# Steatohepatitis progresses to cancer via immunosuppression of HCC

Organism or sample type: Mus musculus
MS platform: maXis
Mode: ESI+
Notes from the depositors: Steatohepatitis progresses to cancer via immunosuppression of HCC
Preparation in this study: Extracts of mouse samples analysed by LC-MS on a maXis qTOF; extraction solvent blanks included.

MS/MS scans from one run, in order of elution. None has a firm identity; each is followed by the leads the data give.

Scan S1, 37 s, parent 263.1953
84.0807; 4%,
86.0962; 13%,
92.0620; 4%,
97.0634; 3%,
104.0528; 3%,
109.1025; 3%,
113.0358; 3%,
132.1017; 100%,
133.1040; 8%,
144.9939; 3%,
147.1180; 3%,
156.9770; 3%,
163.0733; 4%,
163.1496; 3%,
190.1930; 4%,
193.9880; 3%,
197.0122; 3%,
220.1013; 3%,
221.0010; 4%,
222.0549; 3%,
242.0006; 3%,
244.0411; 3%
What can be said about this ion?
Tentative composition C12H27N2O4+.
Peak assignments: m/z 132.1017 C6H14NO2+ (C6H13NO2 lost); m/z 86.0962 C5H12N+ (C7H15NO4 lost)

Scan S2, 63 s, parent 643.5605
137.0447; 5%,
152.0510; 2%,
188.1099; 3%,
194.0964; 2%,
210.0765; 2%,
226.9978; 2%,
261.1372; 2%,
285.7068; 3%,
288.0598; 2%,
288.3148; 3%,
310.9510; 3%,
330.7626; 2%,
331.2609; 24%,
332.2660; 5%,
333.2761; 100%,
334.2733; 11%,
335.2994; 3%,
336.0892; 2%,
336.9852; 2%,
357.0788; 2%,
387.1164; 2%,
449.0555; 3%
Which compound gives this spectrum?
Tentative composition C40H76NaO4+.

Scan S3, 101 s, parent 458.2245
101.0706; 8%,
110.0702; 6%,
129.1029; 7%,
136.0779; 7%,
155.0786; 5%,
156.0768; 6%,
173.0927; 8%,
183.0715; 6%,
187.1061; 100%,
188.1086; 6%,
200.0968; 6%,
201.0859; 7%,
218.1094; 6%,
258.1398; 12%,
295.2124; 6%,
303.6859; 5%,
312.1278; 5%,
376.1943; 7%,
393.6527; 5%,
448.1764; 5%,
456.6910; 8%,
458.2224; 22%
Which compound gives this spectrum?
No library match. No confident formula. Fragments with one fitting formula: 129.1029 C6H13N2O+, 101.0706 C4H9N2O+.

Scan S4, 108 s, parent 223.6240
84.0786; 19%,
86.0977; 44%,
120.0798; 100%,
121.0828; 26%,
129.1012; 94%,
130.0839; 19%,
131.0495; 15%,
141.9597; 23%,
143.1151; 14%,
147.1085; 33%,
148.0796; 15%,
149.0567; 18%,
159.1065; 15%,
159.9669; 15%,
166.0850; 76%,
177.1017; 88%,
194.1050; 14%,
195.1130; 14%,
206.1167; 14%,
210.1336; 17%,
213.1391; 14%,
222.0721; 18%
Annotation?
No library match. No confident formula.

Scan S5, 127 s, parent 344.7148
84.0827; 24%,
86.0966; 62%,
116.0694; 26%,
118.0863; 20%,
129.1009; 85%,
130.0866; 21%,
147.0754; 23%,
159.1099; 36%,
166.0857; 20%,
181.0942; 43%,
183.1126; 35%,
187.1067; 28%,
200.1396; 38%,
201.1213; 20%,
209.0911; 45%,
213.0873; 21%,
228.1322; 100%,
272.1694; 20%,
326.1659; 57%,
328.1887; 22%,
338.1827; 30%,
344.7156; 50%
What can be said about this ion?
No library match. No confident formula. Fragments with one fitting formula: 130.0866 C6H12NO2+, 118.0863 C5H12NO2+, 116.0694 C5H10NO2+, 86.0966 C5H12N+.

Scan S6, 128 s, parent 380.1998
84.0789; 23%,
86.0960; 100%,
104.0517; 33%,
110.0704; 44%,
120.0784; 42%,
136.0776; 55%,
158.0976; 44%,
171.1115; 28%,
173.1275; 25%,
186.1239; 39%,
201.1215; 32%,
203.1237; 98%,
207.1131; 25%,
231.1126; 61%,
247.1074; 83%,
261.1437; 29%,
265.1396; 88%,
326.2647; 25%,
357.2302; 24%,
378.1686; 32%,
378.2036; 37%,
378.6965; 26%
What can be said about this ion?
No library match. Ranked ion formulas (unconfirmed): C19H30N3O3S+ (79% of fragment height). Fragments with one fitting formula: 86.0960 C5H12N+.

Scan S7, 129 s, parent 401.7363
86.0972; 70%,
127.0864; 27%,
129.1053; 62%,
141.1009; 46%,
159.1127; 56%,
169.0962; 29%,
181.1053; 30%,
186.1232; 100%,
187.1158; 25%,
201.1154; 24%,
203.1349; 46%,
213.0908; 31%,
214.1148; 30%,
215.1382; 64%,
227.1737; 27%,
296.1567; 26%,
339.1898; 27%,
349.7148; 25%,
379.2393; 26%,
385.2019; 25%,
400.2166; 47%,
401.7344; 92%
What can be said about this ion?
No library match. No confident formula. Fragments with one fitting formula: 86.0972 C5H12N+.

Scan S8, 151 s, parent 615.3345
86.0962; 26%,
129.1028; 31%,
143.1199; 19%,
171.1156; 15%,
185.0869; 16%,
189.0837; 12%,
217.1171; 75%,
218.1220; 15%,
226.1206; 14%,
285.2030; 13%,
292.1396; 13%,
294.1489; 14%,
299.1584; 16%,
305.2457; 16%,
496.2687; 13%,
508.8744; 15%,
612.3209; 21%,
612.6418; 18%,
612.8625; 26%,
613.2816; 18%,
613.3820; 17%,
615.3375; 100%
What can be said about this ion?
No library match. No confident formula. Fragments with one fitting formula: 129.1028 C6H13N2O+, 86.0962 C5H12N+.
